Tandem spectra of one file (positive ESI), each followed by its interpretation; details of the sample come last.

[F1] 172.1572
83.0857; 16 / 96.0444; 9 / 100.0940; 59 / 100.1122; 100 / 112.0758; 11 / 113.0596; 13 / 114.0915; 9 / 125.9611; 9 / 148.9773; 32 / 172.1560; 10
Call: Fragments with one fitting formula: 114.0915 C6H12NO+, 100.1122 C6H14N+. Formula: undetermined. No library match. Elutes at 1.5 min.

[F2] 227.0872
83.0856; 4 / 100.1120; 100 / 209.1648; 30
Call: Tentative formulas, best first: C6H15N2O7+ (60% of fragment height). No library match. Elutes at 2.9 min.

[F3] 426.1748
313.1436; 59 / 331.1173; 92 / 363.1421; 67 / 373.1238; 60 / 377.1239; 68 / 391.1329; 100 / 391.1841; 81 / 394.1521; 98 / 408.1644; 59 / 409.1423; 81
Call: The ion is C20H28NO9+. Elutes at 5.4 min.
Peak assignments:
313.1436 C19H21O4+
331.1173 C18H19O6+ (C2H9NO3 lost)
377.1239 C19H21O8+ (CH7NO lost)
408.1644 C20H26NO8+ (H2O lost)

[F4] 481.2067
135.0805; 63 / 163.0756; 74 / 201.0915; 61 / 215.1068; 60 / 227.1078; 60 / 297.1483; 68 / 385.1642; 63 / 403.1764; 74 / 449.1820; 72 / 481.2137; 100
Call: Tentative composition C24H33O10+. This ion alone may not settle the call. Elutes at 7.2 min.
Peak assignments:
135.0805 C9H11O+
163.0756 C10H11O2+
201.0915 C13H13O2+
215.1068 C14H15O2+
297.1483 C19H21O3+
385.1642 C22H25O6+ (C2H8O4 lost)
403.1764 C22H27O7+ (C2H6O3 lost)
449.1820 C23H29O9+ (CH4O lost)

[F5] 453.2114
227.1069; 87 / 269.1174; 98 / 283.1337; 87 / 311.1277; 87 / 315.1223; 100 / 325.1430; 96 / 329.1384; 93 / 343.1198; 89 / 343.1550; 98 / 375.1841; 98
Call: The ion is C23H33O9+. This ion alone may not settle the call. Elutes at 7.4 min.
Peak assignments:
227.1069 C15H15O2+
325.1430 C20H21O4+
343.1550 C20H23O5+

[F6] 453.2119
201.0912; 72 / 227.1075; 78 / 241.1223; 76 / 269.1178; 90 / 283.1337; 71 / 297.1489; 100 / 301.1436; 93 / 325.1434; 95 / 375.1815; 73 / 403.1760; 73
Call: Tentative composition C23H33O9+. Elutes at 8.0 min.
Peak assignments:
201.0912 C13H13O2+
227.1075 C15H15O2+
241.1223 C16H17O2+
301.1436 C18H21O4+
325.1434 C20H21O4+
375.1815 C21H27O6+ (C2H6O3 lost)
403.1760 C22H27O7+ (CH6O2 lost)

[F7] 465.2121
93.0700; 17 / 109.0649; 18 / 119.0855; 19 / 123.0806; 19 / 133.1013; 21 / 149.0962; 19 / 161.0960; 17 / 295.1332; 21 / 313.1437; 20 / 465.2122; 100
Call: Tentative composition C24H33O9+. Elutes at 9.3 min.
Peak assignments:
93.0700 C7H9+
109.0649 C7H9O+
119.0855 C9H11+
123.0806 C8H11O+
133.1013 C10H13+
149.0962 C10H13O+
161.0960 C11H13O+
313.1437 C19H21O4+
465.2122 C24H33O9+ (precursor)
Ranked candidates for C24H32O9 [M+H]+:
Renillafoulin A, CC(=O)OC1CCC(C)=CC2OC(=O)C(C)C2(O)C(OC(C)=O)C2C(C)(O)C(=O)C=CC12C, p=15%
CC(=O)OC1CCC(C)=CC2OC(=O)C3(C)OC23C(O)C2C3(C)OC3CC(OC(C)=O)C12C, p=8%
CC=C(C)C(=O)OC1CC(C)=CC(OC(C)=O)C(OC(C)=O)C2(C)OC2C2OC(=O)C(C)C12, p=4%
other, p=73%

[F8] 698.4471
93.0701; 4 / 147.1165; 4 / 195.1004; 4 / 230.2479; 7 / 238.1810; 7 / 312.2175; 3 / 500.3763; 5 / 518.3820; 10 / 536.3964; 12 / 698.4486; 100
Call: Tentative composition C37H64NO11+. This scan alone may not settle the call. Elutes at 9.5 min.
Peak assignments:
93.0701 C7H9+
147.1165 C11H15+
230.2479 C14H32NO+
238.1810 C14H24NO2+
312.2175 C17H30NO4+
536.3964 C31H54NO6+
698.4486 C37H64NO11+ (precursor)

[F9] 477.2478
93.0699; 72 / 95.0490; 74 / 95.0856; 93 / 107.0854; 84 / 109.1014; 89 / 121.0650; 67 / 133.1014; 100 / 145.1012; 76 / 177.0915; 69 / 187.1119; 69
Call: Tentative composition C26H37O8+. Elutes at 9.7 min.
Peak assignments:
93.0699 C7H9+
95.0490 C6H7O+
95.0856 C7H11+
107.0854 C8H11+
109.1014 C8H13+
121.0650 C8H9O+
133.1014 C10H13+
145.1012 C11H13+
177.0915 C11H13O2+
187.1119 C13H15O+

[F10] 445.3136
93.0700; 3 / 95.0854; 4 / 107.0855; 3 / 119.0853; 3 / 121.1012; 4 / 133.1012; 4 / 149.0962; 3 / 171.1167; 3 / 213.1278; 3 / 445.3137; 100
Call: Ion C22H46NaO7+, likely [M+Na]+ of C22H46O7; structure open. This ion alone may not settle the call. Elutes at 10.4 min.
Peak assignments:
93.0700 C7H9+
95.0854 C7H11+
107.0855 C8H11+
119.0853 C9H11+
121.1012 C9H13+
133.1012 C10H13+
149.0962 C10H13O+
171.1167 C13H15+
445.3137 C22H46NaO7+ (precursor)

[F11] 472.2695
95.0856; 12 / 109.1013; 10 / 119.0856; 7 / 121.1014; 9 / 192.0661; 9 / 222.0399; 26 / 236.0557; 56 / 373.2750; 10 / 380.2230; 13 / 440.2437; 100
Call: Ion C27H38NO6+, likely [M+H]+ of C27H37NO6; structure open. Elutes at 11.1 min.
Peak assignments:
95.0856 C7H11+
109.1013 C8H13+
119.0856 C9H11+
121.1014 C9H13+
192.0661 C10H10NO3+
222.0399 C10H8NO5+
236.0557 C11H10NO5+
373.2750 C24H37O3+ (C3HNO3 lost)
380.2230 C24H30NO3+ (C3H8O3 lost)
440.2437 C26H34NO5+ (CH4O lost)

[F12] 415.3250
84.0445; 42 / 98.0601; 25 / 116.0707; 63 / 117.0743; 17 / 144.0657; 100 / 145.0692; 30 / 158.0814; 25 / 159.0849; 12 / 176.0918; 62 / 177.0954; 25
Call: Fragments with one fitting formula: 158.0814 C7H12NO3+, 144.0657 C6H10NO3+, 116.0707 C5H10NO2+, 98.0601 C5H8NO+, 84.0445 C4H6NO+. Often a marker: 84.0445 (glutamate or glutamine fragment); isomers are possible. Formula: undetermined. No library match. Elutes at 11.3 min.

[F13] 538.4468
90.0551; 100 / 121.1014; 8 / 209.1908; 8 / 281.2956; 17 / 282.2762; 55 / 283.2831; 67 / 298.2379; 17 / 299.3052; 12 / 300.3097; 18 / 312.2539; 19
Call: Ion C32H60NO5+, likely [M+H]+ of C32H59NO5; structure open. Elutes at 11.3 min.

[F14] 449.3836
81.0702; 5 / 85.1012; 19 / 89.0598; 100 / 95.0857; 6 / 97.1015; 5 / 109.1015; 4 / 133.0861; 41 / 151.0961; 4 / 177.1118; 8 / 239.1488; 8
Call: Tentatively CCCCCCCCCCCCCCCOCCOCCOCCOCCOCCO or a related isomer (C25H52O6, [M+H]+). Class: Organooxygen compounds. Elutes at 11.6 min.
Peak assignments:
81.0702 C6H9+
85.1012 C6H13+
95.0857 C7H11+
97.1015 C7H13+
151.0961 C6H15O4+
239.1488 C10H23O6+
Ranked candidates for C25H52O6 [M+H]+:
CCCCCCCCCCCCCCCOCCOCCOCCOCCOCCO, p=53%
other, p=47%

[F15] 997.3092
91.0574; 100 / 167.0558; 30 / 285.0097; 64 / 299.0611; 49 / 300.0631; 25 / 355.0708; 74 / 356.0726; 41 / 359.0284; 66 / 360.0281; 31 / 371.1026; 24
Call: Likely siloxane background ion. Elutes at 12.1 min.

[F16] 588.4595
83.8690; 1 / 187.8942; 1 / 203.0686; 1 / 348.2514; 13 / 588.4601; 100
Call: Tentative composition C34H63NNaO5+. Elutes at 12.9 min.
Peak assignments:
203.0686 C10H12NaO3+
348.2514 C19H35NNaO3+
588.4601 C34H63NNaO5+ (precursor)
Ranked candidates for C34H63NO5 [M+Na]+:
CC(C)CCCCCCCC=CCCC(=O)OC(CCCCCCCCCCCC(C)C)CC(=O)NCC(=O)O, p=18%
other, p=82%

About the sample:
Source given for the study: environmental samples
Instrument: Q Exactive
Material: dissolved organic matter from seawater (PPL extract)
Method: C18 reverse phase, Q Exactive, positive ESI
Extract: solid phase extraction (PPL), methanol
Study: Lab ETNP 2017 and 2018
Keywords: DOM, marine metabolomes
MassIVE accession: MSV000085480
